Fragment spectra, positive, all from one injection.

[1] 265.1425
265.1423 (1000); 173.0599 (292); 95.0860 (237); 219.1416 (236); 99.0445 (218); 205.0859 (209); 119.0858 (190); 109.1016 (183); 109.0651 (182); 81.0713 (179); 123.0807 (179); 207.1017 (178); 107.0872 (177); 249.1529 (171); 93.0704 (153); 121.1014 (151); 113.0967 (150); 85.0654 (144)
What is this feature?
Losses from the precursor: C6H10O4 to 119.0858. Ion formula probably C15H21O4+. A better scan would help confirm this. Estimated probability 0.75. RT = 3.6 min

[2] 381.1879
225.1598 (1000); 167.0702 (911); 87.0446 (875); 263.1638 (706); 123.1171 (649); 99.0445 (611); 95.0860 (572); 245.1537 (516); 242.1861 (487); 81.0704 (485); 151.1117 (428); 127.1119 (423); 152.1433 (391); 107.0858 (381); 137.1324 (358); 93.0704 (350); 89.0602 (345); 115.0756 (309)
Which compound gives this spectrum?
Fragments with one fitting formula: 152.1433 C10H18N+, 137.1324 C10H17+, 123.1171 C9H15+, 107.0858 C8H11+, 99.0445 C5H7O2+, 95.0860 C7H11+, 87.0446 C4H7O2+, 81.0704 C6H9+. RT = 3.5 min

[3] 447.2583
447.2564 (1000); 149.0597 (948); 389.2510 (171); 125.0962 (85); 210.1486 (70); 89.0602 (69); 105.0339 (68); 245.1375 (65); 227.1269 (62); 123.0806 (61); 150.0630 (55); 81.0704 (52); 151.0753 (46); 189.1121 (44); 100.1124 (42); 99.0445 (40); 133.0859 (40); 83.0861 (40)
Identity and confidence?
Fragments with one fitting formula: 89.0602 C4H9O2+, 81.0704 C6H9+. RT = 3.5 min

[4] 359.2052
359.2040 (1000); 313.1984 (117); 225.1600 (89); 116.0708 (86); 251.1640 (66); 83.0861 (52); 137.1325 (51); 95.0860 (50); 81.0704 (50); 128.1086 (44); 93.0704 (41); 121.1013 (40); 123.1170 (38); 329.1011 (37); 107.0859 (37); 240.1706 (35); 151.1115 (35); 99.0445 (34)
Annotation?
Fragments with one fitting formula: 137.1325 C10H17+, 123.1170 C9H15+, 121.1013 C9H13+, 116.0708 C5H10NO2+, 95.0860 C7H11+, 93.0704 C7H9+, 83.0861 C6H11+, 81.0704 C6H9+. RT = 3.5 min

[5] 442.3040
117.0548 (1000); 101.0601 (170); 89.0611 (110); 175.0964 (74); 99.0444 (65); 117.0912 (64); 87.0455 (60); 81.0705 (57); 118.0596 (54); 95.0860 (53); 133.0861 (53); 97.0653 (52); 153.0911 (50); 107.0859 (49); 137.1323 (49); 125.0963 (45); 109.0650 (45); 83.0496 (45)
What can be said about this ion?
Fragments with one fitting formula: 117.0548 C5H9O3+, 101.0601 C5H9O2+, 99.0444 C5H7O2+, 97.0653 C6H9O+, 95.0860 C7H11+, 81.0705 C6H9+. RT = 3.4 min

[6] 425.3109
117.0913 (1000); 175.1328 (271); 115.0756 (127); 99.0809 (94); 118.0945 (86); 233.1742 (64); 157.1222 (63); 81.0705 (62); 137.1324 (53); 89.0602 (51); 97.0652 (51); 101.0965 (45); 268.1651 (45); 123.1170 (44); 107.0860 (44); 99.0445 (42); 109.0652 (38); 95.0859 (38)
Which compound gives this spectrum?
[M+H]+ of C21H44O8; probably PPG (7), CC(O)COC(C)COC(C)COC(C)COC(C)COC(C)COC(C)CO or a near isomer. Likely class: Organooxygen compounds. Estimated probability 0.77. RT = 3.6 min.
Chance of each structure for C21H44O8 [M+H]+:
  PPG (7), CC(O)COC(C)COC(C)COC(C)COC(C)COC(C)COC(C)CO (0.34)
  OCCCOCCCOCCCOCCCOCCCOCCCOCCCO (0.05)
  CC(O)COCC(C)OCC(C)OCC(C)OCC(C)OCC(C)OCC(C)O (0.04)
  something else (0.57)

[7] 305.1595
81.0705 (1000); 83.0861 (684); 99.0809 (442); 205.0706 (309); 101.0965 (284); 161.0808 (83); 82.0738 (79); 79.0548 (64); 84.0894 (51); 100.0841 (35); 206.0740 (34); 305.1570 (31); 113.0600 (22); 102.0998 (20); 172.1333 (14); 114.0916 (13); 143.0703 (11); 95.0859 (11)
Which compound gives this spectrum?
Fragments with one fitting formula: 101.0965 C6H13O+, 99.0809 C6H11O+, 83.0861 C6H11+, 81.0705 C6H9+, 79.0548 C6H7+. Ranked ion formulas (unconfirmed): C14H25O7+ (score 0.84, explains 77%). Top candidate: [M+H]+ of C14H24O7. RT = 3.6 min

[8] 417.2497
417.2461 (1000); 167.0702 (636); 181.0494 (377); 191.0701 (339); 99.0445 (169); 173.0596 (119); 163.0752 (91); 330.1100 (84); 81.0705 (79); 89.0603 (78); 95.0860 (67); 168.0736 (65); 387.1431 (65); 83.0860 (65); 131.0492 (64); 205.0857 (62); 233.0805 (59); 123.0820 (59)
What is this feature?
Fragments with one fitting formula: 99.0445 C5H7O2+, 95.0860 C7H11+, 89.0603 C4H9O2+, 83.0860 C6H11+, 81.0705 C6H9+. Ranked ion formulas (unconfirmed): C22H33N4O4+ (score 0.13, explains 84%). RT = 3.5 min

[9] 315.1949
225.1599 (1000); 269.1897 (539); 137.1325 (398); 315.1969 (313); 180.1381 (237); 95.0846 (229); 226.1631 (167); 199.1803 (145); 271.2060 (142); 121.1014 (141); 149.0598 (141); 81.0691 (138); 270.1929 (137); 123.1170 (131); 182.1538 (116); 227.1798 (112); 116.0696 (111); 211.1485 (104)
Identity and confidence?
Losses from the precursor: CO2 to 271.2060, CH2O2 to 269.1897. Ion formula C20H27O3+; adduct and structure open. Estimated probability 0.97. RT = 3.5 min

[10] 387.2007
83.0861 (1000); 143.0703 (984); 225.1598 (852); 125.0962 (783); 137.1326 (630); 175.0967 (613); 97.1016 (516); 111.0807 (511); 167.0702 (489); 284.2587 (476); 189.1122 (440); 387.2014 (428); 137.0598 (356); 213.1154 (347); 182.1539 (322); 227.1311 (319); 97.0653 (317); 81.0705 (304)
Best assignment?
Ion formula probably C19H31O8+. A better scan would help confirm this. Estimated probability 0.79. RT = 3.6 min

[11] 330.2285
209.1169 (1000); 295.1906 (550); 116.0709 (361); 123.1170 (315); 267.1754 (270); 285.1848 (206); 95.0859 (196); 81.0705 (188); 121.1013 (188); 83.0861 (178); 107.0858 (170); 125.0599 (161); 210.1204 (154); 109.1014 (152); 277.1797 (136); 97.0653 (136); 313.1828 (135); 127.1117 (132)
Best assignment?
Losses from the precursor: H2O + NH3 to 295.1906. Ion formula probably C17H32NO5+. Estimated probability 0.85. RT = 3.5 min

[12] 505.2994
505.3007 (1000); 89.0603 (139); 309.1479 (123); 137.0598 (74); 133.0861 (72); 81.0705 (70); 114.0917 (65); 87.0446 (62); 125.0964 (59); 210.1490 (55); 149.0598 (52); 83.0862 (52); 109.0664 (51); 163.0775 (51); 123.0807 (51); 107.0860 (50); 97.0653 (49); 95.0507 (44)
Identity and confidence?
Ion formula probably C26H41N4O6+. This spectrum alone may not be enough to confirm it. RT = 3.6 min

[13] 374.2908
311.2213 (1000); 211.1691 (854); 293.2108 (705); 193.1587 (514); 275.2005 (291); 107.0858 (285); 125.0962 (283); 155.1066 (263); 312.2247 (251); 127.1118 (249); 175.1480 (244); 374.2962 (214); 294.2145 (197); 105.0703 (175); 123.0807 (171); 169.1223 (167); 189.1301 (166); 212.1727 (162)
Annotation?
Ion formula probably C20H40NO5+. A better scan would help confirm this. Estimated probability 0.70. RT = 3.4 min

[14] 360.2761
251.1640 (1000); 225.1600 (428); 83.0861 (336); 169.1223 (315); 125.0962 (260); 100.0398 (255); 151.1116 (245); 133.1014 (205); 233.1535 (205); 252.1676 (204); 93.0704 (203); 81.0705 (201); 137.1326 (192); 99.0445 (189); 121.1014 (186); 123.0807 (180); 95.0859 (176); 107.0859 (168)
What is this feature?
Fragments with one fitting formula: 137.1326 C10H17+, 121.1014 C9H13+, 100.0398 C4H6NO2+, 99.0445 C5H7O2+, 95.0859 C7H11+, 93.0704 C7H9+, 83.0861 C6H11+, 81.0705 C6H9+. RT = 3.6 min

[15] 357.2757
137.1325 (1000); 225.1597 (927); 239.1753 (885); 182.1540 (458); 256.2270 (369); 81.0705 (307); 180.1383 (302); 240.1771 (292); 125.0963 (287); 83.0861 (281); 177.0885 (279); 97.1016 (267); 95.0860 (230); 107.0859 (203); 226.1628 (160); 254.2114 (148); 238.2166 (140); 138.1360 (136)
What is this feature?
Fragments with one fitting formula: 137.1325 C10H17+, 107.0859 C8H11+, 97.1016 C7H13+, 95.0860 C7H11+, 83.0861 C6H11+, 81.0705 C6H9+. Ranked ion formulas (unconfirmed): C19H37N2O4+ (score 0.16, explains 80%). RT = 3.6 min

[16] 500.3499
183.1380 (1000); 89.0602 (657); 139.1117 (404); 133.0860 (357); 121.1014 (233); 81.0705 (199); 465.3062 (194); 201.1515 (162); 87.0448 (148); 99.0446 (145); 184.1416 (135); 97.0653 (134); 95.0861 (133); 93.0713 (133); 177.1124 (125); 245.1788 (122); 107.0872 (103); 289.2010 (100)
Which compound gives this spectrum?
Fragments with one fitting formula: 121.1014 C9H13+, 99.0446 C5H7O2+, 97.0653 C6H9O+, 95.0861 C7H11+, 89.0602 C4H9O2+, 87.0448 C4H7O2+, 81.0705 C6H9+. Possible markers: 89.0602 (polyethylene glycol unit). RT = 3.6 min

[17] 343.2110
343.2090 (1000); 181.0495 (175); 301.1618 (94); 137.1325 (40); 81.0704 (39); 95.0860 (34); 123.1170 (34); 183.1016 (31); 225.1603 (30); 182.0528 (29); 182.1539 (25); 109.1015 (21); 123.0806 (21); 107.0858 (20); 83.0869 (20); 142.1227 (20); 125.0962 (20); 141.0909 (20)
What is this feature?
Fragments with one fitting formula: 137.1325 C10H17+, 123.1170 C9H15+, 109.1015 C8H13+, 107.0858 C8H11+, 95.0860 C7H11+, 81.0704 C6H9+. RT = 3.4 min

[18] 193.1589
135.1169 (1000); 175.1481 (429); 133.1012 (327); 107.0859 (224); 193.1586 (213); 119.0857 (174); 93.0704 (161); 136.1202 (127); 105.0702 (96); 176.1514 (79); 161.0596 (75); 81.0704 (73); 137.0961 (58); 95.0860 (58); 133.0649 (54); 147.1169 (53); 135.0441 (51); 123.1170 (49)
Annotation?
Losses from the precursor: H2O to 175.1481. C13H21O+; most likely C13H20O as [M+H]+. No structure assigned. Estimated probability 0.80. RT = 3.5 min.
Chance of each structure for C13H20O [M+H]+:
  Ionone, CC(=O)C=CC1C(C)=CCCC1(C)C (0.10)
  1-(3-methyl-6-prop-1-en-2-ylcyclohex-2-en-1-yl)propan-2-one, C=C(C)C1CCC(C)=CC1CC(C)=O (0.05)
  pseudoionone, CC(=O)C=CC=C(C)CCC=C(C)C (0.04)
  something else (0.81)

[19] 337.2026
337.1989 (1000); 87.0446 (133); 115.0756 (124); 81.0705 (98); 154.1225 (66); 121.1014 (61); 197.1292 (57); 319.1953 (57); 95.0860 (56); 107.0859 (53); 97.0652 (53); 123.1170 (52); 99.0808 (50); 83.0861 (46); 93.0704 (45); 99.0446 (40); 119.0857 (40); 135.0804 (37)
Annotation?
Ion formula probably C19H29O5+. A better scan would help confirm this. Estimated probability 0.60. RT = 3.5 min

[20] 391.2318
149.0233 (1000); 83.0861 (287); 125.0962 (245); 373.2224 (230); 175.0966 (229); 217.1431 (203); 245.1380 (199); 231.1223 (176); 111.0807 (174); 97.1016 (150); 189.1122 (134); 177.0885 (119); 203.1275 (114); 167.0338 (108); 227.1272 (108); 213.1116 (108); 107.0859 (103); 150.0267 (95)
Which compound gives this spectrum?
Losses from the precursor: H2O to 373.2224. Ion formula probably C19H35O8+. RT = 3.6 min

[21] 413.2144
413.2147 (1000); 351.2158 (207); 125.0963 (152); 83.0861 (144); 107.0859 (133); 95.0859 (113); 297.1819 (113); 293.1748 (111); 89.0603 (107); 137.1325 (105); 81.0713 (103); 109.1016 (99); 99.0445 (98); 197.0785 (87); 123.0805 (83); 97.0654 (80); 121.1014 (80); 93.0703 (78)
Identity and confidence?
Fragments with one fitting formula: 137.1325 C10H17+, 109.1016 C8H13+, 107.0859 C8H11+, 99.0445 C5H7O2+, 97.0654 C6H9O+, 95.0859 C7H11+, 89.0603 C4H9O2+, 83.0861 C6H11+. Possible markers: 89.0603 (polyethylene glycol unit). Ranked ion formulas (unconfirmed): C19H34NaO8+ (score 0.12, explains 87%). RT = 3.6 min

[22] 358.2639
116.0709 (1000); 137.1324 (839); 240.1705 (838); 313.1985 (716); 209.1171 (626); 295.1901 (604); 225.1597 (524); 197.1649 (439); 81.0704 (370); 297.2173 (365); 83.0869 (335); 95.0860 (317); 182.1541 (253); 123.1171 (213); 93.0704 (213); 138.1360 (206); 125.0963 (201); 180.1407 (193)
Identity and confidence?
Fragments with one fitting formula: 137.1324 C10H17+, 123.1171 C9H15+, 116.0709 C5H10NO2+, 95.0860 C7H11+, 93.0704 C7H9+, 81.0704 C6H9+. RT = 3.5 min

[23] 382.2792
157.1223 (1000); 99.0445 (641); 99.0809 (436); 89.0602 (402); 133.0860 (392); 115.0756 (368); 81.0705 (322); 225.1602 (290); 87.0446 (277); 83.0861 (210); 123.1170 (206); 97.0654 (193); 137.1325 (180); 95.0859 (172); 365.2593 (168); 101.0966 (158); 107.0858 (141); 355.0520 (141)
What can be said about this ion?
C18H40NO7+; most likely C18H36O7 as [M+NH4]+. No structure assigned. A better scan would help confirm this. Estimated probability 0.72. RT = 3.5 min

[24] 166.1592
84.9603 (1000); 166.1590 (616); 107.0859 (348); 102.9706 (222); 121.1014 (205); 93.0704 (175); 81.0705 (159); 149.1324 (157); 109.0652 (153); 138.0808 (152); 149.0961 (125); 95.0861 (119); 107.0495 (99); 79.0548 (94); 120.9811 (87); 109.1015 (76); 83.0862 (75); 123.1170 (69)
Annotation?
Losses from the precursor: NH3 to 149.1324, C2H7N to 121.1014, C3H9N to 107.0859. Ion formula probably C11H20N+. Possibly formed in the source. RT = 3.4 min

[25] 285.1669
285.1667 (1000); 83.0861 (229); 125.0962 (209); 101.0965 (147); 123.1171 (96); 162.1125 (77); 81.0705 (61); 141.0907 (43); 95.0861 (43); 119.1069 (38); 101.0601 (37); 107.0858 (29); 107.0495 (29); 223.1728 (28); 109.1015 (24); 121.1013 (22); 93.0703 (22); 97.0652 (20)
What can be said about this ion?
Fragments with one fitting formula: 123.1171 C9H15+, 119.1069 C6H15O2+, 107.0858 C8H11+, 101.0965 C6H13O+, 101.0601 C5H9O2+, 95.0861 C7H11+, 83.0861 C6H11+, 81.0705 C6H9+. RT = 3.4 min

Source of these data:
Source given for the study: environmental samples
Mass spectrometer: Q Exactive
Preparation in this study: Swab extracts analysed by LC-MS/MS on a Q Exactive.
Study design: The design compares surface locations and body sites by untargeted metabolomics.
Material: car surface swab
Area: back
Study: MS Human habitat Group 3
